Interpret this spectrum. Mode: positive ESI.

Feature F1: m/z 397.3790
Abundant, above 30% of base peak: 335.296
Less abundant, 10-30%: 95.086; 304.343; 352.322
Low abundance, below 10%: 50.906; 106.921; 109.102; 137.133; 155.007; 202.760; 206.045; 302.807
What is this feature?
Mass differences fit C2H7N to 352.322. Low-mass fragments fit 137.133 C10H17+, 109.102 C8H13+, 95.086 C7H11+. Retention time: 6.7 min.

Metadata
Sample origin: Komagataella phaffii
Mass spectrometer: Q Exactive HF
Study design: Lipidomics of the yeast Komagataella phaffii was used as a benchmark material to validate lipid class quantification. Six replicate data-dependent runs were acquired with two-dimensional HILIC and reverse-phase LC-MS/MS in positive ion mode. There are no experimental groups to compare.
Material: yeast cells lipid extract
Method: 2D HILIC-RP LC-MS/MS, positive mode, Q Exactive HF, data-dependent
Project: Komagataella phaffii lipids 2D RP HILIC
Accession: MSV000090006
